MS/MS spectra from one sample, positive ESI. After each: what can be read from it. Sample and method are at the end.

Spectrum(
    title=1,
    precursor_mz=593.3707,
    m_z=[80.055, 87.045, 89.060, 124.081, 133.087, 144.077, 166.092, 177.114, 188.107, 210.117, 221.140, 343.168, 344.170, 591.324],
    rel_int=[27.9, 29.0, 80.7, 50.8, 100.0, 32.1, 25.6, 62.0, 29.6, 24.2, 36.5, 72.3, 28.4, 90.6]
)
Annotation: Fragments with one fitting formula: 89.060 C4H9O2+. It comes off at 243 s.

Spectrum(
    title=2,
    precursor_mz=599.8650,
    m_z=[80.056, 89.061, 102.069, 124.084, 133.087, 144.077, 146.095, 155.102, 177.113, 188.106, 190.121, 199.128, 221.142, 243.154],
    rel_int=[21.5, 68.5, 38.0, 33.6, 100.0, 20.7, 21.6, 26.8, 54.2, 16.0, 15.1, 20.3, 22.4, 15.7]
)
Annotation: Fragments with one fitting formula: 89.061 C4H9O2+. It comes off at 243 s.

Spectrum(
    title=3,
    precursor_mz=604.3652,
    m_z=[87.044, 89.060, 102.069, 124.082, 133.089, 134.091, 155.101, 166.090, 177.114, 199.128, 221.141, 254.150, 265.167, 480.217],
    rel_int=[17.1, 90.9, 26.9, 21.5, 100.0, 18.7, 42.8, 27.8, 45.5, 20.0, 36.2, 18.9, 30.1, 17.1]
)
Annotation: Tentative composition C30H54NO11+. This scan alone may not settle the call. It comes off at 243 s.
Assigned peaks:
- m/z 89.060 C4H9O2+
- m/z 87.044 C4H7O2+

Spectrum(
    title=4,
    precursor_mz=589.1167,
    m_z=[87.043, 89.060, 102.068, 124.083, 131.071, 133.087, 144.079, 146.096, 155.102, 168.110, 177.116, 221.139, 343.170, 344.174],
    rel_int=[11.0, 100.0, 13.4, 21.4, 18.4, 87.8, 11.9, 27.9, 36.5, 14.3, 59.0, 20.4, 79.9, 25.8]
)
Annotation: Fragments with one fitting formula: 89.060 C4H9O2+. It comes off at 243 s.

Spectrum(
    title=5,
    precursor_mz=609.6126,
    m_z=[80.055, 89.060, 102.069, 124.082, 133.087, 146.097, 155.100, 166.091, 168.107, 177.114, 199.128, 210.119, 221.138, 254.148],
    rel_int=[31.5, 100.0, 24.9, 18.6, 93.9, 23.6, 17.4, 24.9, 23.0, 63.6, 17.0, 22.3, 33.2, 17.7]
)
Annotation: Fragments with one fitting formula: 146.097 C10H12N+, 89.060 C4H9O2+. It comes off at 243 s.

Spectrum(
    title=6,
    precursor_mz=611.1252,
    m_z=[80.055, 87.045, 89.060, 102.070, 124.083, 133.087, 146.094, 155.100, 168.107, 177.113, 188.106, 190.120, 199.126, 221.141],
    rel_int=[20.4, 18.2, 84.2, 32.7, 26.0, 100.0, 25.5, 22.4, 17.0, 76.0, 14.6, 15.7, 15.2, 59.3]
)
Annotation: Fragments with one fitting formula: 89.060 C4H9O2+. It comes off at 243 s.

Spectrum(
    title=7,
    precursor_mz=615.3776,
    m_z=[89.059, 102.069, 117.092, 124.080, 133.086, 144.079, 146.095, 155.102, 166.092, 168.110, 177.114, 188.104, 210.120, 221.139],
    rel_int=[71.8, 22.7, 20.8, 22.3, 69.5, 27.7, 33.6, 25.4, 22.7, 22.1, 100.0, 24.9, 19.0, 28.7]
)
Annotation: Tentative composition C32H55O11+. This scan alone may not settle the call. It comes off at 244 s.
Assigned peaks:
- m/z 221.139 C10H21O5+
- m/z 133.086 C6H13O3+
- m/z 117.092 C6H13O2+
- m/z 89.059 C4H9O2+

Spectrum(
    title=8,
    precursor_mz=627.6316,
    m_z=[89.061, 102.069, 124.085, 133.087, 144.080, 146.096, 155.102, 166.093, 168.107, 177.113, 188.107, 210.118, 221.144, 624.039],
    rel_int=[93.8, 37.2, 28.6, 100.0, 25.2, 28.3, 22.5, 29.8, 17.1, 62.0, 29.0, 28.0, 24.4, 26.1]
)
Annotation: Fragments with one fitting formula: 89.061 C4H9O2+. It comes off at 244 s.

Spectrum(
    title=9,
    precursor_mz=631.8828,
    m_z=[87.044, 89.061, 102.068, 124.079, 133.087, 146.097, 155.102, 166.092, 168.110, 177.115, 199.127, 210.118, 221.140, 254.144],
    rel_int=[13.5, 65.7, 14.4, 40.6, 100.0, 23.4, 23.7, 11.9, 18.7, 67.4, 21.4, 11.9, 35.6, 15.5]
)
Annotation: Fragments with one fitting formula: 146.097 C10H12N+, 87.044 C4H7O2+. It comes off at 245 s.

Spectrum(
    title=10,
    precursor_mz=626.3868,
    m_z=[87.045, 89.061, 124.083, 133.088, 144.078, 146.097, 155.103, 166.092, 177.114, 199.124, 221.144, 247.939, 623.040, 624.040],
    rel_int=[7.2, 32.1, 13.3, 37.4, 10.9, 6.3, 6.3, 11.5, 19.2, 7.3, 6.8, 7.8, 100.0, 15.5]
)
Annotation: Fragments with one fitting formula: 146.097 C10H12N+, 89.061 C4H9O2+, 87.045 C4H7O2+. It comes off at 245 s.

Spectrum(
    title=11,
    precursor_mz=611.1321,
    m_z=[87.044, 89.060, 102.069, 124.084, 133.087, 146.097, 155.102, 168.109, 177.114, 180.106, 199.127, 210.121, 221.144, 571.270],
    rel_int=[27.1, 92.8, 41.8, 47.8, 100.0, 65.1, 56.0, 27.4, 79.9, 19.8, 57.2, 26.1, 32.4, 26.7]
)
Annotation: Fragments with one fitting formula: 146.097 C10H12N+, 89.060 C4H9O2+, 87.044 C4H7O2+. It comes off at 245 s.

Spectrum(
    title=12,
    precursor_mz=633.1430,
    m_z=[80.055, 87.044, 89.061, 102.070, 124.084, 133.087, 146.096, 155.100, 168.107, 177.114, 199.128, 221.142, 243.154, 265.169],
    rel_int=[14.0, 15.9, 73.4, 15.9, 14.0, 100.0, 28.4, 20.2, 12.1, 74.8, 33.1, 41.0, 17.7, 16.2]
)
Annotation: Fragments with one fitting formula: 89.061 C4H9O2+, 87.044 C4H7O2+. It comes off at 245 s.

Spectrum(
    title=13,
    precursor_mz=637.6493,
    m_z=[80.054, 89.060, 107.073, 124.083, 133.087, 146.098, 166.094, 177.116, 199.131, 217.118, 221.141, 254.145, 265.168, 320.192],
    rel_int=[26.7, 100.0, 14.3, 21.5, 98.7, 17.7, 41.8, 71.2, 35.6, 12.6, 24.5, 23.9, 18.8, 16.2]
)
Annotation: Tentative composition C42H85O3+. Much of the strong signal is not assigned to this ion. It comes off at 246 s.

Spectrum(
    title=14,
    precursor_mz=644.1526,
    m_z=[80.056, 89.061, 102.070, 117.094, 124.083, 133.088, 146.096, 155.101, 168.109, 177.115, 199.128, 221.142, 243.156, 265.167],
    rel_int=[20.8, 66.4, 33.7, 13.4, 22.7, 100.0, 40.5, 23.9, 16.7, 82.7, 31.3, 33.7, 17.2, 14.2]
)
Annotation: Fragments with one fitting formula: 146.096 C10H12N+, 89.061 C4H9O2+. It comes off at 246 s.

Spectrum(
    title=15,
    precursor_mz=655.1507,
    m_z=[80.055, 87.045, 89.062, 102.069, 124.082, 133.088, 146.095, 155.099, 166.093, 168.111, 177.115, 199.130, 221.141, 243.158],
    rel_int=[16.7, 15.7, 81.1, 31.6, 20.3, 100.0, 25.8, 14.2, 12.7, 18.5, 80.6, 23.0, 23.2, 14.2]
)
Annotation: Fragments with one fitting formula: 87.045 C4H7O2+. It comes off at 246 s.

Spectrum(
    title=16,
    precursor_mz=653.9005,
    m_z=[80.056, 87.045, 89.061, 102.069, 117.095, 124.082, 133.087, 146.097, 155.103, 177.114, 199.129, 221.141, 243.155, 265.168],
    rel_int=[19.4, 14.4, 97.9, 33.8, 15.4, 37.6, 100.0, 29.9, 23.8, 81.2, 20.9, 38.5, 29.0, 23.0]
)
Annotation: Fragments with one fitting formula: 146.097 C10H12N+, 87.045 C4H7O2+. It comes off at 246 s.

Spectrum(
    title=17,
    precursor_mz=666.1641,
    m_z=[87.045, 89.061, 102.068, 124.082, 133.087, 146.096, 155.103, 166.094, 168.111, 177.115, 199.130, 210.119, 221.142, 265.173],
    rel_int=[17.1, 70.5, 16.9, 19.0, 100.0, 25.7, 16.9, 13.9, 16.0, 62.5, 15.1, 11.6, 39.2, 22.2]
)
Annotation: Fragments with one fitting formula: 146.096 C10H12N+, 89.061 C4H9O2+. It comes off at 247 s.

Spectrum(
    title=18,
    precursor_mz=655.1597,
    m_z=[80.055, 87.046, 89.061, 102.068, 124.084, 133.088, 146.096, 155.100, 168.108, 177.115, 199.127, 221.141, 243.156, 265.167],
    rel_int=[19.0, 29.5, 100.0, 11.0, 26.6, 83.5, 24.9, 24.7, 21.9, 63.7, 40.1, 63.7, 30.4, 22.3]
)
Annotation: Fragments with one fitting formula: 146.096 C10H12N+, 89.061 C4H9O2+. It comes off at 247 s.

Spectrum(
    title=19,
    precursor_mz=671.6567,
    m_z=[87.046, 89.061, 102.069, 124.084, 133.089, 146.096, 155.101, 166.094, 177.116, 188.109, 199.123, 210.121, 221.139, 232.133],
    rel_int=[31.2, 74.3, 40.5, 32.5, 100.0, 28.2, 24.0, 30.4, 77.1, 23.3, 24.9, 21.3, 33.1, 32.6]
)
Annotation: Fragments with one fitting formula: 146.096 C10H12N+, 89.061 C4H9O2+. It comes off at 247 s.

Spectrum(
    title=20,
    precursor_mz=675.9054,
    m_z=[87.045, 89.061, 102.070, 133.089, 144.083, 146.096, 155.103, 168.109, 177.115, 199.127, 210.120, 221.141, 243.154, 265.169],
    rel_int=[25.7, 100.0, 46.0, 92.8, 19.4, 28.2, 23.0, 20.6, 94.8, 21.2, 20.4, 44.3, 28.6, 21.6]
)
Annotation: Fragments with one fitting formula: 89.061 C4H9O2+, 87.045 C4H7O2+. It comes off at 247 s.

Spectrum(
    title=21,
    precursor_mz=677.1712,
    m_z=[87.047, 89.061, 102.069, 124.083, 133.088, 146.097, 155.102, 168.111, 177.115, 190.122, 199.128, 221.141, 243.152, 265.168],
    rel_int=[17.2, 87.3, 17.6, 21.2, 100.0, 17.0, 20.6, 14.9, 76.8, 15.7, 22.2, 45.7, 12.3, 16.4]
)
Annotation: Fragments with one fitting formula: 146.097 C10H12N+, 89.061 C4H9O2+. It comes off at 248 s.

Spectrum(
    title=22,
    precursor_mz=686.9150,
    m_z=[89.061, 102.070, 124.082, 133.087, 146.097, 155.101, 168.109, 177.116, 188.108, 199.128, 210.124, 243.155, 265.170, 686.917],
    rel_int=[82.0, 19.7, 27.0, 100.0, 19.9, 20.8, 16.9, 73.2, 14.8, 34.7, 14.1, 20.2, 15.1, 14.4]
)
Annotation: Fragments with one fitting formula: 146.097 C10H12N+, 89.061 C4H9O2+. It comes off at 248 s.

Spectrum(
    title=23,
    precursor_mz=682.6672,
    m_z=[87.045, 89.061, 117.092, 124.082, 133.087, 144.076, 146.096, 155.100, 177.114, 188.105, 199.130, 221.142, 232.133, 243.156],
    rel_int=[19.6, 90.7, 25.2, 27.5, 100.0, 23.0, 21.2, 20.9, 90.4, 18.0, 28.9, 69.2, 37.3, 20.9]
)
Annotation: Fragments with one fitting formula: 117.092 C6H13O2+, 87.045 C4H7O2+. It comes off at 248 s.

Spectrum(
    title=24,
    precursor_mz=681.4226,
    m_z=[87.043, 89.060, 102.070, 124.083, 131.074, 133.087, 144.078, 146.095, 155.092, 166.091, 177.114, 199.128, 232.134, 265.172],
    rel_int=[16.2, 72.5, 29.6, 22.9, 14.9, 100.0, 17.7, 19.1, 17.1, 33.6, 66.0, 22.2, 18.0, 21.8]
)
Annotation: Fragments with one fitting formula: 89.060 C4H9O2+, 87.043 C4H7O2+. It comes off at 248 s.

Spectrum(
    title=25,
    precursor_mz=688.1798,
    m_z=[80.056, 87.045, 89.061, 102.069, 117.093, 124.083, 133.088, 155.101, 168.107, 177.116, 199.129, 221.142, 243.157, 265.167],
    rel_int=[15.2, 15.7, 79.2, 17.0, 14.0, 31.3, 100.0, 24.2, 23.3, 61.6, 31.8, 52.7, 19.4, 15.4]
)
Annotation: Fragments with one fitting formula: 89.061 C4H9O2+, 87.045 C4H7O2+. It comes off at 249 s.

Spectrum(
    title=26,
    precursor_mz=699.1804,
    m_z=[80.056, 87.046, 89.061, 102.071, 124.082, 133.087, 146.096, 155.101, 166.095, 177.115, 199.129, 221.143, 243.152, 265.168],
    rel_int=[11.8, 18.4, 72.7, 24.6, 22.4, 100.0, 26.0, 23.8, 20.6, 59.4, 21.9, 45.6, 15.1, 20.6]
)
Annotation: Fragments with one fitting formula: 146.096 C10H12N+, 89.061 C4H9O2+. It comes off at 249 s.

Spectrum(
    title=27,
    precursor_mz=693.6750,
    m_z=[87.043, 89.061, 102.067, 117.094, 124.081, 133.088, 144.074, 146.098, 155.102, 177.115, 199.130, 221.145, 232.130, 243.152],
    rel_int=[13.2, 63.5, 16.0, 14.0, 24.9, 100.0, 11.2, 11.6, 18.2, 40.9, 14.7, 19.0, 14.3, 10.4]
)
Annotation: Fragments with one fitting formula: 89.061 C4H9O2+, 87.043 C4H7O2+. It comes off at 249 s.

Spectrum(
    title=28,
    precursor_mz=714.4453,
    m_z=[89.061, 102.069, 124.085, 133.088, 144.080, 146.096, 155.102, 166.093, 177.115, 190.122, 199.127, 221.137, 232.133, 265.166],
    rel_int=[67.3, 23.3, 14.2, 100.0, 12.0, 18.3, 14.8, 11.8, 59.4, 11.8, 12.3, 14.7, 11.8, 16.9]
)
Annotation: Fragments with one fitting formula: 144.080 C10H10N+, 89.061 C4H9O2+. It comes off at 250 s.

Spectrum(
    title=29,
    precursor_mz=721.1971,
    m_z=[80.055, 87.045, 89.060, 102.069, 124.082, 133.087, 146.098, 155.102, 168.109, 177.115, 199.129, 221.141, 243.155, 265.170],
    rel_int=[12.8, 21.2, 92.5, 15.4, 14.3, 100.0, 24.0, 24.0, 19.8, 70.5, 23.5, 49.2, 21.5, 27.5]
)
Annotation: Fragments with one fitting formula: 146.098 C10H12N+, 89.060 C4H9O2+. It comes off at 250 s.

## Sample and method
Sample origin: Homo sapiens
Instrument: impact
Extract: ethanol-water (9:1)
Time: day 2
Method: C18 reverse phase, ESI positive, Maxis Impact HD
Material: feces
Clinical group: healthy
Title: Malawi Legume Study
